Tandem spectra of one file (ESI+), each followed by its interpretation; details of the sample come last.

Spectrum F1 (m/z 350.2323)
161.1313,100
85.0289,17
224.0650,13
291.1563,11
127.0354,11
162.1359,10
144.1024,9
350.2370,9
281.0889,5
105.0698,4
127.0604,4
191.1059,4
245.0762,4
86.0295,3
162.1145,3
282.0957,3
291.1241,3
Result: Tentative formulas, best first: C20H32NO4+ (45% of fragment height). Assuming C20H32NO4+: peaks explained: 291.1563 C17H23O4+, 161.1313 C12H17+, 105.0698 C8H9+, 85.0289 C4H5O2+. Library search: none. Retention 4.6 min.

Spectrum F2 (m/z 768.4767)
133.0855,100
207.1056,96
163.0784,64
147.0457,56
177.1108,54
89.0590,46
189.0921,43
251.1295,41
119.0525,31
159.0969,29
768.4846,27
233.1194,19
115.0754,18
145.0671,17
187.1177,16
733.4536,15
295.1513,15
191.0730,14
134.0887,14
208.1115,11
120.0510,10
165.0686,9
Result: Low-mass fragments fit 115.0754 C6H11O2+, 89.0590 C4H9O2+. No formula scored well. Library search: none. Retention 4.3 min.

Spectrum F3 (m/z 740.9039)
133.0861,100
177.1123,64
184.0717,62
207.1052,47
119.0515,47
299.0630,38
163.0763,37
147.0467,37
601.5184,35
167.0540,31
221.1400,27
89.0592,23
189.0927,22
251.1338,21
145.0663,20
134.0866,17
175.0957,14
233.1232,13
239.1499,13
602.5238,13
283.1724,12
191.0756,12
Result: Low-mass fragments fit 133.0861 C6H13O3+, 89.0592 C4H9O2+. No formula scored well. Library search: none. Retention 7.6 min.

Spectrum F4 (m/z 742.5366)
184.0732,100 "C5H15NO4P+"
601.5226,40
602.5247,24 "C35H73NO4P+"
603.5292,16 "C39H71O4+"
147.0983,14
103.0759,11 "C5H11O2+"
339.2840,8
86.0987,8
337.2800,8
185.0784,8
247.2344,7
604.5269,7
93.0711,7
89.0616,6
177.1090,5
266.2530,5
91.0573,5
135.1217,5
119.0875,5
265.2516,5 "C18H33O+"
614.1064,5
133.0779,5
Result: Ion formula C41H77NO8P+; adduct and structure open. A better scan would help confirm this. Retention 7.4 min.

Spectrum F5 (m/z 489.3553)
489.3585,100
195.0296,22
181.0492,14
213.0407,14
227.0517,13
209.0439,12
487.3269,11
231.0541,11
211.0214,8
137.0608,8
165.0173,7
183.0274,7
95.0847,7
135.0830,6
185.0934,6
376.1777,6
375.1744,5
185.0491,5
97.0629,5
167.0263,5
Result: Tentative composition C30H49O5+. A better scan would help confirm this. Retention 7.7 min.

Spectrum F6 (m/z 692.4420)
133.0850,100 "C6H13O3+"
177.1118,26 "C8H17O4+"
692.4426,24 "C31H66NO15+ (precursor)"
89.0587,15 "C4H9O2+"
175.0989,10 "C11H13NO+•"
113.0591,9 "C6H9O2+"
131.0704,9 "C6H11O3+"
221.1348,8
630.4771,7
87.0415,6
159.0995,6
85.0664,6
134.0965,6
309.1828,6 "C21H25O2+"
120.0804,5
219.1156,5 "C17H15+"
173.1201,5
115.0491,5
363.0550,5
622.0418,5
132.0720,5
178.1093,4
Result: Ion C31H66NO15+, likely [M+NH4]+ of C31H62O15; structure open. Retention 4.4 min.
Candidates for C31H62O15 [M+NH4]+, with the chance of each: C=CCOCCOCCOCCOCCOCCOCCOCCOCCOCCOCCOCCOCCOCCOCCO: 0.20; CC(C)(C)OC(=O)CCOCCOCCOCCOCCOCCOCCOCCOCCOCCOCCOCCOCCO: 0.15; OCCOCCOCCOCCOCCOCCOCCOCCOCCOCCOCCOCCOCCOC1CCCCO1: 0.03; none of these: 0.62

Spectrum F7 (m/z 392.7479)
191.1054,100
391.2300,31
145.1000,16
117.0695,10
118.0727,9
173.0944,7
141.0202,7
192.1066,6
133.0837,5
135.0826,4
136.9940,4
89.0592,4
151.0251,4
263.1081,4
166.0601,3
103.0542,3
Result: Low-mass fragments fit 145.1000 C11H13+, 117.0695 C9H9+. No formula scored well. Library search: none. Retention 3.7 min.

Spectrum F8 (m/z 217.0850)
128.0614,100 "C10H8+•"
155.0833,40
173.0954,40 "C12H13O+ (CO2 lost)"
143.0852,37 "C11H11+ (C2H2O3 lost)"
117.0704,35 "C9H9+"
129.0667,30
145.0999,22 "C11H13+ (C2O3 lost)"
158.0728,21 "C11H10O+•"
115.0527,20
155.0603,19
163.0737,17
171.0818,17
145.0630,12
141.0679,11
107.0516,10
217.0827,9 "C13H13O3+ (precursor)"
131.0503,9
153.0712,8
130.0760,7
144.0878,7
142.0746,6
91.0540,6 "C7H7+"
Result: Ion C13H13O3+, likely [M+H]+ of C13H12O3; structure open. A better scan would help confirm this. Retention 4.1 min.
Candidates for C13H12O3 [M+H]+, with the chance of each: O-desmethyl-naproxen, CC(C(=O)O)c1ccc2cc(O)ccc2c1: 0.30; 6-hydroxy-alpha-methylnaphthaleneacetic acid, CC(C(=O)O)c1cccc2cc(O)ccc12: 0.08; none of these: 0.62

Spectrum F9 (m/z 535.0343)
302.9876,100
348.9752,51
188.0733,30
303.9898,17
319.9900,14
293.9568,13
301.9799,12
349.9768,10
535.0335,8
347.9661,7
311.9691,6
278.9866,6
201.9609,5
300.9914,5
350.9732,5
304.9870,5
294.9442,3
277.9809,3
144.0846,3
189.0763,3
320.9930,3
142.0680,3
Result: Tentative formulas, best first: C14H21N2O16P2+ (95% of fragment height). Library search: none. Retention 4.3 min.

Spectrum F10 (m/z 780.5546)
184.0736,100
146.9823,37
597.4890,24 "C39H65O4+"
721.4811,20
780.5576,20 "C42H80NNaO8P+ (precursor)"
575.5054,14 "C40H65NO+•"
598.4898,11
722.4855,8
133.0862,5
576.5049,5
177.1118,4
185.0729,3
599.4929,3
723.4951,2
124.9995,2
147.0479,2
95.0848,2
207.1049,2
577.5198,2
465.2428,2
86.0943,2
164.9900,2
Result: Tentative composition C42H80NNaO8P+. Retention 8.3 min.

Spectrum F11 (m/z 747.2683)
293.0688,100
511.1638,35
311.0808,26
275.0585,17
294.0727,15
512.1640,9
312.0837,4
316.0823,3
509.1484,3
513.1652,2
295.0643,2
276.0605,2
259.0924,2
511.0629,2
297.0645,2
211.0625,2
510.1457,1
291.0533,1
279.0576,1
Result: Tentative formulas, best first: C27H48N4O18P+ (100% of fragment height). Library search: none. Retention 4.1 min.

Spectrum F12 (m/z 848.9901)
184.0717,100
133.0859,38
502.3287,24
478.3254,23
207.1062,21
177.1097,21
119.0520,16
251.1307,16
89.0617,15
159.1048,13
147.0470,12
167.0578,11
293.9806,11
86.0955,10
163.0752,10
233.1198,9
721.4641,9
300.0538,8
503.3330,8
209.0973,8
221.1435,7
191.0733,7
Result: Low-mass fragments fit 133.0859 C6H13O3+, 86.0955 C5H12N+. No formula scored well. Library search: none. Retention 7.6 min.

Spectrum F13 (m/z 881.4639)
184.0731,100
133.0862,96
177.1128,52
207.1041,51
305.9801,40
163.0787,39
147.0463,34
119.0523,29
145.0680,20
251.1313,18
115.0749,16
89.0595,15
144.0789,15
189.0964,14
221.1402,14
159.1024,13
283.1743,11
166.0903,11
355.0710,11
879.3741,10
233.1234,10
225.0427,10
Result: Low-mass fragments fit 133.0862 C6H13O3+, 89.0595 C4H9O2+. No formula scored well. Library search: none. Retention 8.8 min.

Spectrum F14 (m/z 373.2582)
125.0227,100 "C6H5O3+"
167.0352,85
169.0501,21
141.0548,15 "C7H9O3+"
97.0310,10
129.0202,9
170.0531,9
169.0258,7
113.0541,7
312.2968,7
303.1649,7
313.2961,6
171.0146,6
202.0367,6
153.0217,6
155.0089,6
159.0670,6
221.0110,5
122.9648,5
203.0178,5
Result: Ion C20H37O6+, likely [M+H]+ of C20H36O6; structure open. A better scan would help confirm this. Retention 7.6 min.

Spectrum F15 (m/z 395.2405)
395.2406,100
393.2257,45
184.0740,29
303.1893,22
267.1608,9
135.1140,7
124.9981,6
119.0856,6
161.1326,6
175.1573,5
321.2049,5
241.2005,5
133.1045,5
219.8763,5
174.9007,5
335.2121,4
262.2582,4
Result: Low-mass fragments fit 161.1326 C12H17+, 119.0856 C9H11+. No formula scored well. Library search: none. Retention 7.6 min.

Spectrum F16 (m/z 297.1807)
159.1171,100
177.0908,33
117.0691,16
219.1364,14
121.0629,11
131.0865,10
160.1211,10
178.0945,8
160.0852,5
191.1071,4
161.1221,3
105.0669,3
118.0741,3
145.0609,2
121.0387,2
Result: Low-mass fragments fit 159.1171 C12H15+, 117.0691 C9H9+. Tentative formulas, best first: C15H25N2O4+ (68% of fragment height). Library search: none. Retention 4.7 min.

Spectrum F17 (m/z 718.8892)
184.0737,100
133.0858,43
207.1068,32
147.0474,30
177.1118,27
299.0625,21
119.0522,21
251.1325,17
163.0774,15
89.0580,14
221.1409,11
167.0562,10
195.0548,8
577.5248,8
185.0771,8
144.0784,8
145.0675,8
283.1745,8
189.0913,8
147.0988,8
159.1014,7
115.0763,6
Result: Low-mass fragments fit 159.1014 C8H15O3+, 133.0858 C6H13O3+. No formula scored well. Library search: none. Retention 7.7 min.

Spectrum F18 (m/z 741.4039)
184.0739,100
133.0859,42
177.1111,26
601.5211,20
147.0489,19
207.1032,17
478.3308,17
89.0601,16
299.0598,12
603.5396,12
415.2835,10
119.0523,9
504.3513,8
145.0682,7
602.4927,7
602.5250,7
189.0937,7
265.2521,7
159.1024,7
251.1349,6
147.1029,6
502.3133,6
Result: Low-mass fragments fit 133.0859 C6H13O3+, 89.0601 C4H9O2+. No formula scored well. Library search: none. Retention 7.7 min.

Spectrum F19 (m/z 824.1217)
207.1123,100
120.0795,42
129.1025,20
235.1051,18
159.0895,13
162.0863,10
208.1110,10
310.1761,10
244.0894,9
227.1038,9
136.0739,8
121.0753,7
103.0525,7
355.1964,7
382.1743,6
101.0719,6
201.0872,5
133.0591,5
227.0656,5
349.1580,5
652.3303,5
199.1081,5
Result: Low-mass fragments fit 129.1025 C6H13N2O+, 121.0753 C7H9N2+, 120.0795 C8H10N+. No formula scored well. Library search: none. Retention 5.6 min.

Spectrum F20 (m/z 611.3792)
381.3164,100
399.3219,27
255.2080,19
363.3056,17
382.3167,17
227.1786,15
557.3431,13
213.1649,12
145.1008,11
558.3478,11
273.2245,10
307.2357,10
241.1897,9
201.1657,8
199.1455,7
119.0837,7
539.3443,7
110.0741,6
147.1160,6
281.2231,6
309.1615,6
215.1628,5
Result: Tentative composition C33H55O10+. A better scan would help confirm this. Retention 4.9 min.

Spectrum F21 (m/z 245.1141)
159.1161,100 "C12H15+ (CH3NaO3 lost)"
117.0702,84 "C9H9+"
163.0747,51 "C10H11O2+ (C3H7NaO lost)"
107.0478,43 "C7H7O+"
131.0854,41 "C10H11+"
119.0846,21 "C9H11+"
118.0768,15 "C9H10+•"
164.0766,15
205.1199,14
177.0873,11 "C9H14NaO2+ (C4H4O lost)"
160.1174,10
115.0550,9
105.0672,8
217.0556,8
135.0784,7 "C7H12NaO+"
145.1024,6
147.0782,6 "C8H12NaO+ (C5H6O2 lost)"
92.0618,6
181.0185,5
225.0403,5
148.9970,5
195.0459,5
Result: Tentatively 2-Hydroxyibuprofen, CC(C(=O)O)c1ccc(CC(C)(C)O)cc1 (C13H18O3, [M+Na]+). Likely class: Phenylpropanoic acids. Retention 3.9 min.
Candidates for C13H18O3 [M+Na]+, with the chance of each: 2-Hydroxyibuprofen, CC(C(=O)O)c1ccc(CC(C)(C)O)cc1: 0.59; none of these: 0.41

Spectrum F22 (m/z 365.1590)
161.1314,100 "C12H17+"
119.0854,14 "C9H11+"
162.1345,10
105.0687,6 "C8H9+"
237.1014,4
141.0206,3
117.0675,3
201.1287,3
118.0761,2
173.1315,2
120.0890,2
219.0914,2
227.1352,2
91.0557,2
255.1287,2
95.0123,2
279.1230,2
106.0710,1
217.1543,1
181.0642,1
167.0226,1
185.1333,1
Result: Ion C19H25O7+, likely [M+H]+ of C19H24O7; structure open. Retention 4.8 min.
Candidates, with the chance of each: CC(C)Cc1ccc(C(C)C(=O)OCC(O)C2OC(=O)C(O)=C2O)cc1 as [M+H]+: 0.25; CC(C)Cc1ccc(C(C)C(=O)OC2OC(C(=O)O)C(O)C(O)C2O)cc1 as [M+H-H2O]+: 0.18; CC(C)Cc1ccc(C(C)C(=O)OC2C(=O)C(=O)OC2C(O)CO)cc1 as [M+H]+: 0.07; none of these: 0.50

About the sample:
Organism: Homo sapiens
Mass spectrometer: maXis
Study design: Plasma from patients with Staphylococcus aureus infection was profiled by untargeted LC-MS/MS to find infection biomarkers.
Sample metadata: material: plasma
Study: S aureus infection biomarkers
